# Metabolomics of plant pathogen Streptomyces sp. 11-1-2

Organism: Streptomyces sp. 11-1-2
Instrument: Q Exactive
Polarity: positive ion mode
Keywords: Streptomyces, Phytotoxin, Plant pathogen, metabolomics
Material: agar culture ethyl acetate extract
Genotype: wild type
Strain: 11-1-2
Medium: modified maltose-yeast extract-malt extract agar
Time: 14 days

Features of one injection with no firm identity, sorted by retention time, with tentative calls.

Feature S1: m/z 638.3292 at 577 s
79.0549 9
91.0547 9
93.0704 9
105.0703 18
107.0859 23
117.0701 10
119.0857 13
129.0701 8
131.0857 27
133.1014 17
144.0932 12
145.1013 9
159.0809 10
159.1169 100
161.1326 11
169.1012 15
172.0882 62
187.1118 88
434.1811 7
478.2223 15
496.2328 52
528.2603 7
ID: By mass alone: 169.1012 C13H13+, 161.1326 C12H17+, 159.1169 C12H15+, 145.1013 C11H13+, 133.1014 C10H13+, 131.0857 C10H11+, 129.0701 C10H9+, 119.0857 C9H11+, 117.0701 C9H9+, 107.0859 C8H11+, 105.0703 C8H9+, 93.0704 C7H9+, 91.0547 C7H7+, 79.0549 C6H7+. Tentative formulas, best first: C29H53NO12P+ 0.42. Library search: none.

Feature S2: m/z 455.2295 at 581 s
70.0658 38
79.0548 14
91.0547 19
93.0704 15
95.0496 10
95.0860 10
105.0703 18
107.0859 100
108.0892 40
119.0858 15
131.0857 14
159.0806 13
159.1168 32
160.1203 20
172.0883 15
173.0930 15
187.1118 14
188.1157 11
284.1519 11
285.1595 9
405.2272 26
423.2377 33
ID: By mass alone: 159.1168 C12H15+, 131.0857 C10H11+, 119.0858 C9H11+, 107.0859 C8H11+, 105.0703 C8H9+, 95.0860 C7H11+, 95.0496 C6H7O+, 93.0704 C7H9+, 91.0547 C7H7+, 79.0548 C6H7+, 70.0658 C4H8N+. Often a marker: 91.0547 (benzyl or tropylium), 70.0658 (proline immonium); isomers are possible. No confident formula. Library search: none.

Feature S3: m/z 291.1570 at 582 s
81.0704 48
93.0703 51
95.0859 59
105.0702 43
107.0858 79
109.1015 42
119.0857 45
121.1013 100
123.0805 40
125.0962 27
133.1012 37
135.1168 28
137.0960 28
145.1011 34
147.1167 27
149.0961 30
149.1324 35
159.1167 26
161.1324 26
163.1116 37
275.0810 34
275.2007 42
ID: C15H24NaO4+; most likely C15H24O4 as [M+Na]+. No structure assigned.
Annotated peaks: m/z 163.1116 C11H15O+; m/z 161.1324 C12H17+; m/z 159.1167 C12H15+; m/z 149.1324 C11H17+; m/z 149.0961 C10H13O+; m/z 147.1167 C11H15+; m/z 145.1011 C11H13+; m/z 137.0960 C9H13O+; m/z 135.1168 C10H15+; m/z 133.1012 C10H13+; m/z 125.0962 C8H13O+; m/z 123.0805 C8H11O+; m/z 121.1013 C9H13+; m/z 119.0857 C9H11+; m/z 109.1015 C8H13+; m/z 107.0858 C8H11+; m/z 105.0702 C8H9+; m/z 95.0859 C7H11+; m/z 93.0703 C7H9+; m/z 81.0704 C6H9+
